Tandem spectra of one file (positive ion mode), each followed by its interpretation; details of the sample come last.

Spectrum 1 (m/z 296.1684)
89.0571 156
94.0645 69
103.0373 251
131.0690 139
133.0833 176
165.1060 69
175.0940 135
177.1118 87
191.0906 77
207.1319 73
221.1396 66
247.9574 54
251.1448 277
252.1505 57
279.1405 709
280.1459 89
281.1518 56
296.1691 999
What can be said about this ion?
Neutral losses: NH3 to 279.1405. Fragments with one fitting formula: 94.0645 C6H8N+. RT 2.6 min.

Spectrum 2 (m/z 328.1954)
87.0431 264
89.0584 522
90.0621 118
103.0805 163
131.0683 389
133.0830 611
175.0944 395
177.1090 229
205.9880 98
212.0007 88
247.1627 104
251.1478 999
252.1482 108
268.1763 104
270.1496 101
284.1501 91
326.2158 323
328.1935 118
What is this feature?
Tentative composition C13H30NO8+. A better scan would help confirm this. Much of the strong signal is not assigned to this ion. RT 2.7 min.

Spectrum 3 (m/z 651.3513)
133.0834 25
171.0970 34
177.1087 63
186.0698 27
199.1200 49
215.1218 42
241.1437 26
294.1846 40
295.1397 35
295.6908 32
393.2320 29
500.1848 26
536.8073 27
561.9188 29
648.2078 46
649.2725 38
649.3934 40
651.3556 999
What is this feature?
Tentative composition C29H56NaO14+. This ion alone may not settle the call. RT 4.0 min.

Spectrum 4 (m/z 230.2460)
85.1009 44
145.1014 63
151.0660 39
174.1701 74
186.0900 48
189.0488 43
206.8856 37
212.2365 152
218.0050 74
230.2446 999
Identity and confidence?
Fragments with one fitting formula: 85.1009 C6H13+. RT 4.9 min.

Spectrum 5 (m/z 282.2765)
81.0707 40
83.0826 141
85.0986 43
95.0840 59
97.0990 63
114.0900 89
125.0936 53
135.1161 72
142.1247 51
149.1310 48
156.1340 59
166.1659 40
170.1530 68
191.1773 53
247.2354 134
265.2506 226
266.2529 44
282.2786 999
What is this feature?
Neutral losses: NH3 to 265.2506. Fragments with one fitting formula: 81.0707 C6H9+. RT 7.2 min.

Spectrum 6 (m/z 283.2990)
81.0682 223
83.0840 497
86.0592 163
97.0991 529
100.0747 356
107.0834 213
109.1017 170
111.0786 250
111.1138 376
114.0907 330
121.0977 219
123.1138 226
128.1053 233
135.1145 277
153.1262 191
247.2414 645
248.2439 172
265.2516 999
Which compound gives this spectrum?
Unassigned. RT 7.3 min.

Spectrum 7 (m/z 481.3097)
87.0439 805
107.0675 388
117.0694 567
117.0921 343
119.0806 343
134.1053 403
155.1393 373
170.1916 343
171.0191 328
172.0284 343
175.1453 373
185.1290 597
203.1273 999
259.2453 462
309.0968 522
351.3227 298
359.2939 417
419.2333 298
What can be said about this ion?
Fragments with one fitting formula: 119.0806 C4H11N2O2+, 117.0694 C9H9+, 87.0439 C4H7O2+. RT 8.4 min.

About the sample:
Species: Homo sapiens
Acquired on: maXis
Study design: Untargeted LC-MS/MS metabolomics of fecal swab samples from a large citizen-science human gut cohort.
Material: feces
Clinical group: unhealthy (not otherwise specified)
Extract: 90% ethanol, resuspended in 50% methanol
Study: AmericanGut3K dataset
Accession: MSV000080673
